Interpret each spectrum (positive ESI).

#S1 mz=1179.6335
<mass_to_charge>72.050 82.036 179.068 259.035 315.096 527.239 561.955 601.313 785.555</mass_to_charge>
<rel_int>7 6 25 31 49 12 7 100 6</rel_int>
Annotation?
Ion formula C56H102NaO20P2+; adduct and structure open. Another ion of the same compound would help confirm this. Much of the strong signal is not assigned to this ion. Retention 6.5 min.

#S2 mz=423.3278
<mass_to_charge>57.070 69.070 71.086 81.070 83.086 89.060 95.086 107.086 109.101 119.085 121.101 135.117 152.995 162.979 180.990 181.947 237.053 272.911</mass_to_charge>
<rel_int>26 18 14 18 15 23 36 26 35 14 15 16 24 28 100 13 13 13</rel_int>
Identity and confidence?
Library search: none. Formula: undetermined. Small ions: 135.117 C10H15+, 121.101 C9H13+, 119.085 C9H11+, 109.101 C8H13+, 107.086 C8H11+, 95.086 C7H11+, 89.060 C4H9O2+, 83.086 C6H11+, 81.070 C6H9+, 71.086 C5H11+, 69.070 C5H9+, 57.070 C4H9+. Possible markers: 89.060 (polyethylene glycol unit). Retention 6.6 min.

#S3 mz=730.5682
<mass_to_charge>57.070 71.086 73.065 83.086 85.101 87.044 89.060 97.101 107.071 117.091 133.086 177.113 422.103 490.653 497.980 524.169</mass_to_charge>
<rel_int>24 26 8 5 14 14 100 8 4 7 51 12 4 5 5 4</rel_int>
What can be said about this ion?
Tentatively CCCCCCCCCCCCCCCOCCOCCOCCOCCOCCOCCOCCOCCOCCOCCOCCO or a related isomer (C37H76O12, [M+NH4]+). Likely class: Organooxygen compounds. Retention 6.6 min.
Chance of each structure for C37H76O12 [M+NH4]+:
CCCCCCCCCCCCCCCOCCOCCOCCOCCOCCOCCOCCOCCOCCOCCOCCO (53%)
other (47%)
Fragment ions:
57.070: C4H9+
71.086: C5H11+
73.065: C4H9O+
83.086: C6H11+
85.101: C6H13+
87.044: C4H7O2+
89.060: C4H9O2+
97.101: C7H13+
117.091: C6H13O2+
133.086: C6H13O3+
177.113: C8H17O4+

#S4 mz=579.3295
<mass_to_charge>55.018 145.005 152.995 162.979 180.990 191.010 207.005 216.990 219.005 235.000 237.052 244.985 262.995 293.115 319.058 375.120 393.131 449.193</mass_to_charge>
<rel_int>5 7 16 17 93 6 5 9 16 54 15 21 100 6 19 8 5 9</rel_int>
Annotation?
Ion formula probably C28H52O10P+. Retention 6.5 min.
Fragment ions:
55.018: C3H3O+
145.005: C5H6O3P+
152.995: C3H6O5P+
162.979: C4H4O5P+
180.990: C4H6O6P+
191.010: C6H8O5P+
207.005: C6H8O6P+
216.990: C7H6O6P+
219.005: C7H8O6P+
235.000: C7H8O7P+
237.052: C8H14O6P+
244.985: C8H6O7P+
262.995: C8H8O8P+
293.115: C12H22O6P+
393.131: C16H26O9P+
449.193: C20H34O9P+

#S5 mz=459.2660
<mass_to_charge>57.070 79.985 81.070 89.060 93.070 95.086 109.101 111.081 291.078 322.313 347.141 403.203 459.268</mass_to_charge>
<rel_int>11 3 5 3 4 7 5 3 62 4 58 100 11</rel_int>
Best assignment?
Ion formula probably C27H40O4P+. Retention 6.8 min.
Fragment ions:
57.070: C4H9+
81.070: C6H9+
93.070: C7H9+
95.086: C7H11+
109.101: C8H13+
291.078: C15H16O4P+
347.141: C19H24O4P+
403.203: C23H32O4P+ loss of C4H8
459.268: C27H40O4P+ precursor

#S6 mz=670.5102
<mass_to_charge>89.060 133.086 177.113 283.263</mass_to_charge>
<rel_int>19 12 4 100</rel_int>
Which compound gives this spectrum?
[M+NH4]+ of C34H68O11; probably CCCCCCCCCCCCCCCC(=O)OCCOCCOCCOCCOCCOCCOCCOCCOCCO or a near isomer. Likely class: Fatty Acyls. Retention 6.6 min.
Chance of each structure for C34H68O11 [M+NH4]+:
CCCCCCCCCCCCCCCC(=O)OCCOCCOCCOCCOCCOCCOCCOCCOCCO (72%)
other (28%)
Fragment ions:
89.060: C4H9O2+
133.086: C6H13O3+
177.113: C8H17O4+
283.263: C18H35O2+

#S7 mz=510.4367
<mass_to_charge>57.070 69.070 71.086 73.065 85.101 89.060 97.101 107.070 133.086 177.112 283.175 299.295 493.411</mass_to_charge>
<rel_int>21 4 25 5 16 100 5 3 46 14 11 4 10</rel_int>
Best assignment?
Tentatively CCCCCCCCCCCCCCCOCCOCCOCCOCCOCCOCCO or a related isomer (C27H56O7, [M+NH4]+). Likely class: Organooxygen compounds. Retention 6.7 min.
Chance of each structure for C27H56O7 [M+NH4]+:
CCCCCCCCCCCCCCCOCCOCCOCCOCCOCCOCCO (19%)
CCCCCCCCCCCCOCCOCCOCCOCCOCCOCCOC(C)C (5%)
other (76%)
Fragment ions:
57.070: C4H9+
71.086: C5H11+
73.065: C4H9O+
85.101: C6H13+
97.101: C7H13+
283.175: C12H27O7+
493.411: C27H57O7+ loss of NH3

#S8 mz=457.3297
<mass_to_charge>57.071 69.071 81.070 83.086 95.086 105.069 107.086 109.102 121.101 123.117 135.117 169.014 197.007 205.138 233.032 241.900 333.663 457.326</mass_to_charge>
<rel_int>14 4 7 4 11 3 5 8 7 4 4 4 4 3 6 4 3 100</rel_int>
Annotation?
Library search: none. Formula: undetermined. Small ions: 135.117 C10H15+, 123.117 C9H15+, 121.101 C9H13+, 109.102 C8H13+, 107.086 C8H11+, 105.069 C8H9+, 95.086 C7H11+, 83.086 C6H11+, 81.070 C6H9+. Retention 6.5 min.

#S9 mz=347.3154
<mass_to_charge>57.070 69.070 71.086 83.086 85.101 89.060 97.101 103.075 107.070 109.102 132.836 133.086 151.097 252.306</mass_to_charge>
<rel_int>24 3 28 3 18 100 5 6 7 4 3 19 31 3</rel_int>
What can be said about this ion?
[M+H]+ of C20H42O4; probably 2-[2-(2-tetradecoxyethoxy)ethoxy]ethanol, CCCCCCCCCCCCCCOCCOCCOCCO or a near isomer. Likely class: Organooxygen compounds. Retention 6.5 min.
Chance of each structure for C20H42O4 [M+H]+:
2-[2-(2-tetradecoxyethoxy)ethoxy]ethanol, CCCCCCCCCCCCCCOCCOCCOCCO (71%)
other (29%)
Fragment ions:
57.070: C4H9+
71.086: C5H11+
85.101: C6H13+
97.101: C7H13+
103.075: C5H11O2+
107.070: C4H11O3+
151.097: C6H15O4+

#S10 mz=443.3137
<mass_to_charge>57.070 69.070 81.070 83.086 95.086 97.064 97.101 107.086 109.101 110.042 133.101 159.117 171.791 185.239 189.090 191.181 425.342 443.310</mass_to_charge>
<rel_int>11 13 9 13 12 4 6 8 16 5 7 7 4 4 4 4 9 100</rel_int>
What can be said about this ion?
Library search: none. Candidate ion formulas, none certain: C26H44NaO4+, score 0.09. Small ions: 159.117 C12H15+, 133.101 C10H13+, 109.101 C8H13+, 107.086 C8H11+, 97.101 C7H13+, 95.086 C7H11+, 83.086 C6H11+, 81.070 C6H9+, 69.070 C5H9+. Retention 6.6 min.

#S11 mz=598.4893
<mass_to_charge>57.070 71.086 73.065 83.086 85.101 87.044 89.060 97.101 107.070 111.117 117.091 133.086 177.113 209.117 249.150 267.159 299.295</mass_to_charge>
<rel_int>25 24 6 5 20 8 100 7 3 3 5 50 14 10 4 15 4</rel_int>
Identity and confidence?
Tentatively CCCCCCCCCCCCCCCOCCOCCOCCOCCOCCOCCOCCOCCO or a related isomer (C31H64O9, [M+NH4]+). Likely class: Organooxygen compounds. Retention 6.7 min.
Chance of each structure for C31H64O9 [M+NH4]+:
CCCCCCCCCCCCCCCOCCOCCOCCOCCOCCOCCOCCOCCO (63%)
other (37%)
Fragment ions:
57.070: C4H9+
71.086: C5H11+
73.065: C4H9O+
83.086: C6H11+
85.101: C6H13+
87.044: C4H7O2+
97.101: C7H13+
117.091: C6H13O2+
209.117: C12H17O3+
267.159: C15H23O4+

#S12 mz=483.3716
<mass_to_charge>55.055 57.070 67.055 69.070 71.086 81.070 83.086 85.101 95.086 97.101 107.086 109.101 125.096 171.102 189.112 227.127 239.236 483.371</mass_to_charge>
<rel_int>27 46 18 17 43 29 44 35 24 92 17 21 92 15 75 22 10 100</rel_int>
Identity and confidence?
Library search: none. Formula: undetermined. Small ions: 171.102 C9H15O3+, 125.096 C8H13O+, 109.101 C8H13+, 107.086 C8H11+, 97.101 C7H13+, 95.086 C7H11+, 85.101 C6H13+, 83.086 C6H11+, 81.070 C6H9+, 71.086 C5H11+, 69.070 C5H9+, 67.055 C5H7+, 57.070 C4H9+. Retention 6.8 min.

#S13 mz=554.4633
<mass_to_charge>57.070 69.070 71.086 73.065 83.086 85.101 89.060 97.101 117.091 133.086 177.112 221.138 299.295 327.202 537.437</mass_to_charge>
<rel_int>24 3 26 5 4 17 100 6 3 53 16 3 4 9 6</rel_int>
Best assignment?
Tentatively CCCCCCCCCCCCCCCOCCOCCOCCOCCOCCOCCOCCO or a related isomer (C29H60O8, [M+NH4]+). Likely class: Organooxygen compounds. Retention 6.7 min.
Chance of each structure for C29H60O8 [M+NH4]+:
CCCCCCCCCCCCCCCOCCOCCOCCOCCOCCOCCOCCO (65%)
other (35%)
Fragment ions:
57.070: C4H9+
71.086: C5H11+
73.065: C4H9O+
85.101: C6H13+
97.101: C7H13+
327.202: C14H31O8+
537.437: C29H61O8+ loss of NH3

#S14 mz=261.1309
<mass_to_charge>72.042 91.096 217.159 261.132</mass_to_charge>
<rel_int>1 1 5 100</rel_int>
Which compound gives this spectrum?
Ion formula C10H22NaO6+; adduct and structure open. Another ion of the same compound would help confirm this. Retention 6.8 min.

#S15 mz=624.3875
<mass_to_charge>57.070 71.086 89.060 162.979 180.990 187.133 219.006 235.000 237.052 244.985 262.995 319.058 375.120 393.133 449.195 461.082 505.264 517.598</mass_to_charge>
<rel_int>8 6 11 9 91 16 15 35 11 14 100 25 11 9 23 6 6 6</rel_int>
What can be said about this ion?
Ion formula probably C30H59NO10P+. Retention 6.5 min.
Fragment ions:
57.070: C4H9+
71.086: C5H11+
89.060: C4H9O2+
162.979: C4H4O5P+
180.990: C4H6O6P+
187.133: C10H19O3+
219.006: C7H8O6P+
235.000: C7H8O7P+
237.052: C8H14O6P+
244.985: C8H6O7P+
262.995: C8H8O8P+
319.058: C12H16O8P+

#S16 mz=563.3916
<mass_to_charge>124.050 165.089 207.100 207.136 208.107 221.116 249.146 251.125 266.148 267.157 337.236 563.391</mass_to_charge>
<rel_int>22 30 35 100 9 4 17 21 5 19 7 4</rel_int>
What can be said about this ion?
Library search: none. Formula: undetermined. Retention 6.7 min.

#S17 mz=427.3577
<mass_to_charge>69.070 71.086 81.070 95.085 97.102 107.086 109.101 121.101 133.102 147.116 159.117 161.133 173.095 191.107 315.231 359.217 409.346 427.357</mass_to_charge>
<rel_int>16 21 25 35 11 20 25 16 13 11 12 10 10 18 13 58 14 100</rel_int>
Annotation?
Ion formula C29H47O2+; adduct and structure open. Likely class: Steroids and steroid derivatives. Retention 6.7 min.
Chance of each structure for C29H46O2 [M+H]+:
Stigmast-4-ene-3,6-dione, CCC(CCC(C)C1CCC2C3CC(=O)C4=CC(=O)CCC4(C)C3CCC12C)C(C)C (43%)
CCC(CCC(C)C1CCC2(C)C1CCC1C2CC(=O)C2=CC(=O)CCC21C)C(C)C (6%)
CC(C)C(C)CCC(C)C1CCC2(C)C3CC(=O)C4=CC(O)CCC45CC35CCC12C (in silico) (3%)
other (48%)
Fragment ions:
69.070: C5H9+
71.086: C5H11+
81.070: C6H9+
95.085: C7H11+
97.102: C7H13+
107.086: C8H11+
109.101: C8H13+
121.101: C9H13+
133.102: C10H13+
147.116: C11H15+
159.117: C12H15+
161.133: C12H17+
173.095: C12H13O+
191.107: C12H15O2+
315.231: C21H31O2+
409.346: C29H45O+ loss of H2O
427.357: C29H47O2+ precursor

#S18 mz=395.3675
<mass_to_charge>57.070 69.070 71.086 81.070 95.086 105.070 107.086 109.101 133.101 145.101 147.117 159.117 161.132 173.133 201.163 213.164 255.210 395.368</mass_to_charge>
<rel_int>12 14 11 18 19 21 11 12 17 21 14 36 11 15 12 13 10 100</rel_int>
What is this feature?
C29H47+; most likely C29H50O2 as [M+H-2H2O]+. No structure assigned. Likely class: Steroids and steroid derivatives. Retention 7.0 min.
Fragment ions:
57.070: C4H9+
69.070: C5H9+
71.086: C5H11+
81.070: C6H9+
95.086: C7H11+
105.070: C8H9+
107.086: C8H11+
109.101: C8H13+
133.101: C10H13+
145.101: C11H13+
147.117: C11H15+
159.117: C12H15+
161.132: C12H17+
173.133: C13H17+
201.163: C15H21+
213.164: C16H21+
255.210: C19H27+
395.368: C29H47+ precursor

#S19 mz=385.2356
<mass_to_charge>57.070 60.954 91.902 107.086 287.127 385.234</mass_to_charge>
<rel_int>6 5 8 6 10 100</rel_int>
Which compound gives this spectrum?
Ion formula probably C22H34NaO4+. This scan alone may not settle the call. Retention 6.9 min.

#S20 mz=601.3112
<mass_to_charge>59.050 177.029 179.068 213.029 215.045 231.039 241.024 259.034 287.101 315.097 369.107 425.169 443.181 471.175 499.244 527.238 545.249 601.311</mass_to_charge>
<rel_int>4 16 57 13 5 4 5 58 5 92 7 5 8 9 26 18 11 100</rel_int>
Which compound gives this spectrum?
C28H51NaO10P+; most likely C28H51O10P as [M+Na]+. No structure assigned. Retention 6.5 min.
Fragment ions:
59.050: C3H7O+
177.029: C4H11NaO4P+
179.068: C8H12NaO3+
213.029: C7H11NaO4P+
215.045: C7H13NaO4P+
231.039: C7H13NaO5P+
241.024: C8H11NaO5P+
259.034: C8H13NaO6P+
315.097: C12H21NaO6P+
369.107: C15H23NaO7P+
443.181: C19H33NaO8P+
471.175: C20H33NaO9P+
499.244: C23H41NaO8P+
527.238: C24H41NaO9P+ loss of C4H10O
545.249: C24H43NaO10P+ loss of C4H8
601.311: C28H51NaO10P+ precursor

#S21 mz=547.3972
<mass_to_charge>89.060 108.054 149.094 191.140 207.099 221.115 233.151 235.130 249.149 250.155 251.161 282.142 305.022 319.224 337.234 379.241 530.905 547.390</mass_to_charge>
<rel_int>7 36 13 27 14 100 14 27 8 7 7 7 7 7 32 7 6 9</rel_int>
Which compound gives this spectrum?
Ion formula probably C31H56NaO6+. Another ion of the same compound would help confirm this. Retention 7.0 min.
Fragment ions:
149.094: C8H14NaO+
191.140: C11H20NaO+
207.099: C10H16NaO3+
221.115: C11H18NaO3+
233.151: C13H22NaO2+
235.130: C12H20NaO3+
249.149: C15H21O3+
251.161: C13H24NaO3+
319.224: C18H32NaO3+

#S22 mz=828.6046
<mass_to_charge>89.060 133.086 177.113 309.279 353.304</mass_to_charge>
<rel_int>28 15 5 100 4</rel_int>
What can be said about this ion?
Tentatively CCCCCCCCC=CCCCCCCCC(=O)OCCOCCOCCOCCOCCOCCOCCOCCOCCOCCOCCOCCO or a related isomer (C42H82O14, [M+NH4]+). Retention 6.6 min.
Chance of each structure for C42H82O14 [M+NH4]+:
CCCCCCCCC=CCCCCCCCC(=O)OCCOCCOCCOCCOCCOCCOCCOCCOCCOCCOCCOCCO (68%)
other (32%)
Fragment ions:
89.060: C4H9O2+
133.086: C6H13O3+
177.113: C8H17O4+
309.279: C20H37O2+

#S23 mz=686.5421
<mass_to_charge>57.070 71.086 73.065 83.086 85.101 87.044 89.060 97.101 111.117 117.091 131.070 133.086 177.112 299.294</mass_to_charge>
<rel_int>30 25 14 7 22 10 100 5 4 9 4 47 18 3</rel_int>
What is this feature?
Tentatively CCCCCCCCCCCCCCCOCCOCCOCCOCCOCCOCCOCCOCCOCCOCCO or a related isomer (C35H72O11, [M+NH4]+). Likely class: Organooxygen compounds. Retention 6.6 min.
Chance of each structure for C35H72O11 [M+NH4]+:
CCCCCCCCCCCCCCCOCCOCCOCCOCCOCCOCCOCCOCCOCCOCCO (40%)
other (60%)
Fragment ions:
57.070: C4H9+
71.086: C5H11+
73.065: C4H9O+
83.086: C6H11+
85.101: C6H13+
87.044: C4H7O2+
89.060: C4H9O2+
97.101: C7H13+
111.117: C8H15+
117.091: C6H13O2+
133.086: C6H13O3+
177.112: C8H17O4+

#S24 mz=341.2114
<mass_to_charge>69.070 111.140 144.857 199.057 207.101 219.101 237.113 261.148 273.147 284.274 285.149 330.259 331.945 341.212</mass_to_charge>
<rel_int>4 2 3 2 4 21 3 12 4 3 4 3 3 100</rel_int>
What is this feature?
Tentatively Cannabidiolic acid, C=C(C)C1CCC(C)=CC1c1c(O)cc(CCCCC)c(C(=O)O)c1O or a related isomer (C22H30O4, [M+H-H2O]+). Likely class: Benzene and substituted derivatives. Retention 6.5 min.
Chance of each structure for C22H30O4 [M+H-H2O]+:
Cannabidiolic acid, C=C(C)C1CCC(C)=CC1c1c(O)cc(CCCCC)c(C(=O)O)c1O (37%)
delta(9)-Tetrahydrocannabinolic acid, CCCCCc1cc2c(c(O)c1C(=O)O)C1C=C(C)CCC1C(C)(C)O2 (22%)
Cannabichromenic acid, CCCCCc1cc2c(c(O)c1C(=O)O)C=CC(C)(CCC=C(C)C)O2 (18%)
CCCCCc1cc(O)c2c(c1C(=O)O)OC(C)(CCC=C(C)C)C=C2 (9%)
Thca-b, CCCCCc1cc(O)c2c(c1C(=O)O)OC(C)(C)C1CCC(C)=CC21 (4%)
other (10%)
Fragment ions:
69.070: C5H9+
207.101: C12H15O3+
219.101: C13H15O3+
285.149: C18H21O3+ loss of C4H8
341.212: C22H29O3+ precursor

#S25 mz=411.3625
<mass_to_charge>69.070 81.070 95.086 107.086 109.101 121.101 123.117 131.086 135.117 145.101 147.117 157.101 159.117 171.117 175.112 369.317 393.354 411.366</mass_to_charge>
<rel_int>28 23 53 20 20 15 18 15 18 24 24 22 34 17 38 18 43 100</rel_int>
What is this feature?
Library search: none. Formula: undetermined. Mass differences fit C3H6 to 369.317. Small ions: 171.117 C13H15+, 159.117 C12H15+, 157.101 C12H13+, 147.117 C11H15+, 145.101 C11H13+, 135.117 C10H15+, 131.086 C10H11+, 123.117 C9H15+, 121.101 C9H13+, 109.101 C8H13+, 107.086 C8H11+, 95.086 C7H11+, 81.070 C6H9+, 69.070 C5H9+. Retention 6.5 min.

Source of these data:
Sample origin: Homo sapiens
Instrument: Q Exactive
Material: skin swab
Extract: ethanol-water (1:1)
Method: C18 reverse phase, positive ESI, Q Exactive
Treatment: bacteriophage therapy with antibiotics
Clinical group: Staphylococcus aureus device infection
Time: day 5
Dataset: Bacteriophage
Repository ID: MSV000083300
